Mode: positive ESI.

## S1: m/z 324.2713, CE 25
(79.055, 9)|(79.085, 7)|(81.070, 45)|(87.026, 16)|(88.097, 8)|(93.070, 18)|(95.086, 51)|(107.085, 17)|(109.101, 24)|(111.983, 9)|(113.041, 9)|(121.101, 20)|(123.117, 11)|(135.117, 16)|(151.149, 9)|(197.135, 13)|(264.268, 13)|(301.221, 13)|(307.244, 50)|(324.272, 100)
By mass alone: 135.117 C10H15+, 123.117 C9H15+, 121.101 C9H13+, 109.101 C8H13+, 107.085 C8H11+, 95.086 C7H11+, 93.070 C7H9+, 81.070 C6H9+, 79.055 C6H7+. No confident formula. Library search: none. It comes off at 3.7 min.

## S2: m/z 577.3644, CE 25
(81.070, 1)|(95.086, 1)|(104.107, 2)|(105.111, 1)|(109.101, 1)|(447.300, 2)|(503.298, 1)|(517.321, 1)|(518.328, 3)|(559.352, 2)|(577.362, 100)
By mass alone: 109.101 C8H13+, 104.107 C5H14NO+, 95.086 C7H11+, 81.070 C6H9+. Candidate ion formulas, none certain: C35H49N2O5+, score 0.15. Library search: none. It comes off at 3.7 min.

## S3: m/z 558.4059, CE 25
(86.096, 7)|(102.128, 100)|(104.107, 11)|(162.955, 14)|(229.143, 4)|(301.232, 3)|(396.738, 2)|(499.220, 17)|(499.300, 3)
By mass alone: 104.107 C5H14NO+, 102.128 C6H16N+, 86.096 C5H12N+. No confident formula. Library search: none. The spectrum may be mixed. It comes off at 3.7 min.

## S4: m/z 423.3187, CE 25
(167.079, 4) [C6H12N2NaO2+]|(181.947, 2)|(209.882, 1)|(301.213, 1) [C15H29N2O4+]|(423.318, 100) [precursor]
Tentative composition C22H44N2NaO4+. It comes off at 3.8 min.

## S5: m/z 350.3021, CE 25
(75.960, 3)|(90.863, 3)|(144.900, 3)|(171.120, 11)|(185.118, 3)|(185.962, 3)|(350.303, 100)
The ion is C20H41NNaO2+. This ion alone may not settle the call. It comes off at 3.8 min.

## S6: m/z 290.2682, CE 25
(78.940, 2)|(94.051, 2)|(100.875, 2)|(122.081, 3) [C4H12NO3+]|(135.947, 2)|(158.166, 2)|(228.231, 3)|(242.247, 12) [C15H32NO+]|(290.268, 100) [precursor]
Tentative composition C16H36NO3+. It comes off at 3.8 min.

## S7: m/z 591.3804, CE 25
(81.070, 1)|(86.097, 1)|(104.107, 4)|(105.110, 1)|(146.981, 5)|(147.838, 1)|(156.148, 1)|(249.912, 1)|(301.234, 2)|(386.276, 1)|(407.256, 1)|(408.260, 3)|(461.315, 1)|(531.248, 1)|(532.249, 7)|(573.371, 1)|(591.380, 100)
Mass differences fit H2O to 573.371. By mass alone: 104.107 C5H14NO+, 86.097 C5H12N+, 81.070 C6H9+. No confident formula. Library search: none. It comes off at 3.9 min.

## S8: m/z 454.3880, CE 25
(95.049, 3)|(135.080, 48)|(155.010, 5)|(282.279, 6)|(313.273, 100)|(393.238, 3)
Tentative composition C27H52NO4+. This spectrum alone may not be enough to confirm it. It comes off at 4.0 min.

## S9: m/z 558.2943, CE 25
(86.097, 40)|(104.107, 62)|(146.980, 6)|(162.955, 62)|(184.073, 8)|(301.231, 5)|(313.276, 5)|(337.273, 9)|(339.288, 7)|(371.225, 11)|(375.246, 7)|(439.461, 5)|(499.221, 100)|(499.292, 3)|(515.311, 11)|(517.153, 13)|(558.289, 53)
Mass differences fit C3H9N to 499.221. By mass alone: 104.107 C5H14NO+, 86.097 C5H12N+. Candidate ion formulas, none certain: C29H46NNaO6P+, score 0.11. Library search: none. It comes off at 4.1 min.

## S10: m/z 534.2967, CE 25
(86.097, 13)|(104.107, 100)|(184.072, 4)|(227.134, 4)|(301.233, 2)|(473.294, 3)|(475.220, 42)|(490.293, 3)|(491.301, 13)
By mass alone: 104.107 C5H14NO+, 86.097 C5H12N+. No confident formula. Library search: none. It comes off at 4.1 min.

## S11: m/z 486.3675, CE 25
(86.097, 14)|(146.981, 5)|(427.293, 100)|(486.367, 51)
The ion is C25H54NNaO4P+. This ion alone may not settle the call. It comes off at 4.1 min.

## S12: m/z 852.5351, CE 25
(86.097, 17) [C5H12N+]|(104.108, 2)|(146.981, 4)|(184.073, 47) [C5H15NO4P+]|(185.098, 6)|(186.101, 2)|(229.086, 5) [C14H13O3+]|(301.241, 2)|(357.203, 5) [C15H34O7P+]|(525.353, 2)|(551.496, 2)|(578.523, 2)|(579.528, 6)|(651.455, 2)|(669.469, 100) [C34H70O10P+]|(793.460, 90)|(852.528, 35)
Tentative composition C46H79NO11P+. This ion alone may not settle the call. It comes off at 4.2 min.

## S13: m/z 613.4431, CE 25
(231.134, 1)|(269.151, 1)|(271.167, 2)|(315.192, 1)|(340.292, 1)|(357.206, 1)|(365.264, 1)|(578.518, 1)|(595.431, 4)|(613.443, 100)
Tentative composition C36H62NaO6+. A better scan would help confirm this. It comes off at 4.3 min.

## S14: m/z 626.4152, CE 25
(86.097, 11) [C5H12N+]|(104.107, 79) [C5H14NO+]|(146.982, 14) [C2H5NaO4P+]|(281.118, 2)|(301.221, 6)|(421.366, 3)|(523.328, 6)|(539.330, 12)|(567.341, 100) [C29H53NaO7P+]|(567.446, 3)|(591.504, 3)|(626.412, 42) [precursor]
Tentative composition C32H62NNaO7P+. It comes off at 4.3 min.

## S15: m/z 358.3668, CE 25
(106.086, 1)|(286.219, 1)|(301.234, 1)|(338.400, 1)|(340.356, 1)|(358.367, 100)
Tentative composition C22H48NO2+. It comes off at 4.3 min.

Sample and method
Species: Mus musculus
MS platform: Thermo Q Exactive Plus Orbitrap
Sample metadata: material: liver; treatment: 24 h fasting, no NAC; method: positive mode, reversed phase C18; genotype: wild type; chromatography: Reversed phase; ACQUITY UPLC CSH C18 (100 x 2.1mm,1.7um)
Data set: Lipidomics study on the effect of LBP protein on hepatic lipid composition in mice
